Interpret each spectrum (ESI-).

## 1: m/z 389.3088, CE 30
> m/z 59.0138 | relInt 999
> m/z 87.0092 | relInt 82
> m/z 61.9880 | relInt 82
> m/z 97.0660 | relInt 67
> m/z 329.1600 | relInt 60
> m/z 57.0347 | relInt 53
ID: Tentative formulas, best first: C22H45O3S- (score 0.80, explains 77%). If right, neutral C22H46O3S, [M-H]-. If C22H45O3S-: fragments: 97.0660 C6H9O-, 87.0092 C3H3O3-, 59.0138 C2H3O2-, 57.0347 C3H5O-. The spectrum may be mixed. Elutes at 4.9 min.

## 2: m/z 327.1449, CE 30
> m/z 59.0138 | relInt 999 | label C2H3O2-
> m/z 90.9234 | relInt 356
> m/z 106.8570 | relInt 337
ID: Ion formula probably C16H23O7-. Estimated probability 0.56. The spectrum may be mixed. Elutes at 4.9 min.

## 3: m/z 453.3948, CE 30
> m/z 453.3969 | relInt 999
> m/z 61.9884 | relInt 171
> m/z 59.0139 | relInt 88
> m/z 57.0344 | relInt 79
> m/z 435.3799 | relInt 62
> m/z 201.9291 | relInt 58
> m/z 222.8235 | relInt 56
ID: Ion formula C28H53O4-; adduct and structure open. This scan alone may not settle the call. Elutes at 4.9 min.

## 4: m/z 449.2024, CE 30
> m/z 59.0138 | relInt 999 | label C2H3O2-
> m/z 97.0658 | relInt 528 | label C6H9O-
> m/z 87.0086 | relInt 427 | label C3H3O3-
> m/z 57.0345 | relInt 420 | label C3H5O-
ID: Ion formula probably C20H33O11-. This scan alone may not settle the call. Estimated probability 0.77. The spectrum may be mixed. Elutes at 4.9 min.

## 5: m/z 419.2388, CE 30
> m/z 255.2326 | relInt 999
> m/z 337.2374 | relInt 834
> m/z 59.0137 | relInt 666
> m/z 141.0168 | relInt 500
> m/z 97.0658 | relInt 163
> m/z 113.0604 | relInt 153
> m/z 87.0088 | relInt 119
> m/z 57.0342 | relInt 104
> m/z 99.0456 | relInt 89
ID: Tentative formulas, best first: C21H40O4PS- (score 0.12, explains 86%). Elutes at 4.9 min.

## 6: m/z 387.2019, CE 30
> m/z 59.0137 | relInt 999 | label C2H3O2-
> m/z 387.2030 | relInt 524 | label C19H31O8- precursor
> m/z 141.0175 | relInt 298
> m/z 143.0714 | relInt 228 | label C7H11O3-
> m/z 87.0088 | relInt 211 | label C3H3O3-
> m/z 99.0459 | relInt 169 | label C5H7O2-
> m/z 103.8894 | relInt 147
ID: Ion formula probably C19H31O8-. Estimated probability 0.57. Elutes at 4.9 min.

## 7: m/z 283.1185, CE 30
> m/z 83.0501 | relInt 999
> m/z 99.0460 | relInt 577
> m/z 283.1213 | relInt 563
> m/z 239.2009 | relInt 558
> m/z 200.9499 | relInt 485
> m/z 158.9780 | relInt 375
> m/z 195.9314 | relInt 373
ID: Ion formula C14H19O6-; adduct and structure open. This scan alone may not settle the call. The spectrum may be mixed. Elutes at 4.9 min.

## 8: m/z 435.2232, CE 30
> m/z 255.2326 | relInt 999 | label C16H31O2-
> m/z 403.1265 | relInt 337
> m/z 59.0138 | relInt 271 | label C2H3O2-
> m/z 61.9883 | relInt 157
> m/z 57.0347 | relInt 87 | label C3H5O-
> m/z 255.2646 | relInt 72
> m/z 286.7175 | relInt 68
> m/z 87.0088 | relInt 66 | label C3H3O3-
> m/z 97.0662 | relInt 61 | label C6H9O-
ID: Ion formula probably C20H35O10-. Another ion of the same compound would help confirm this. Estimated probability 0.79. The spectrum may be mixed. Elutes at 4.9 min.

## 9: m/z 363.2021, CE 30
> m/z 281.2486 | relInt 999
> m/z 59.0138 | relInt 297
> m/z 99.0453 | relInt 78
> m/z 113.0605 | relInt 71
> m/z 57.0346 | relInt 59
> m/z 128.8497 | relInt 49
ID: Ion formula probably C17H31O8-. This scan alone may not settle the call. Some main peaks are unassigned, so the spectrum may be mixed. The spectrum may be mixed. Elutes at 4.9 min.

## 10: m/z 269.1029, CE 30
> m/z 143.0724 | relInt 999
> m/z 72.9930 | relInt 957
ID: Ion formula C13H17O6-; adduct and structure open. This scan alone may not settle the call. The spectrum may be mixed. Elutes at 4.9 min.

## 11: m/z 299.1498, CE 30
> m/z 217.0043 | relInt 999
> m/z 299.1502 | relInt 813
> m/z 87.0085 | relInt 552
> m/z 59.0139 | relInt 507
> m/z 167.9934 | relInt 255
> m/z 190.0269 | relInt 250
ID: Ion formula probably C15H23O6-. This scan alone may not settle the call. The spectrum may be mixed. Elutes at 4.9 min.

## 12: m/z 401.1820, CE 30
> m/z 59.0137 | relInt 999 | label C2H3O2-
> m/z 113.0613 | relInt 201 | label C6H9O2-
> m/z 176.9161 | relInt 201
ID: Ion formula probably C19H29O9-. This scan alone may not settle the call. Estimated probability 0.86. The spectrum may be mixed. Elutes at 4.9 min.

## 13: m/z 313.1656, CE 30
> m/z 59.0139 | relInt 999 | label C2H3O2-
> m/z 313.1648 | relInt 331 | label C16H25O6- precursor
> m/z 91.0219 | relInt 231
> m/z 87.0091 | relInt 199 | label C3H3O3-
> m/z 87.0488 | relInt 189
> m/z 295.2299 | relInt 180
> m/z 242.8644 | relInt 169
ID: Ion formula probably C16H25O6-. This scan alone may not settle the call. Estimated probability 0.85. The spectrum may be mixed. Elutes at 4.9 min.

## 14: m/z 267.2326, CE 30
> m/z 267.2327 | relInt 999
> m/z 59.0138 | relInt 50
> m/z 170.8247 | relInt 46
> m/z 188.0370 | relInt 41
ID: Ion formula probably C17H31O2-. Elutes at 4.9 min.

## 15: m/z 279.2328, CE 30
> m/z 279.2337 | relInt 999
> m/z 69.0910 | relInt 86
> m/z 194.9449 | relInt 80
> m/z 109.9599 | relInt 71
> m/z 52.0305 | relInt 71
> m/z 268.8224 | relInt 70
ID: Ion formula probably C18H31O2-. This scan alone may not settle the call. Elutes at 4.9 min.

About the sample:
Species: Caenorhabditis elegans
MS platform: Thermo Orbitrap ID-X Tribrid
Sample metadata: time: day 1 adult; genotype: osm-8(dr170) mutant; method: negative mode lipidomics, C18; material: whole worms (day 1 adults); medium: NGM plates with OP50, 51 mM NaCl; sample source: C.Elegans tissue
Title: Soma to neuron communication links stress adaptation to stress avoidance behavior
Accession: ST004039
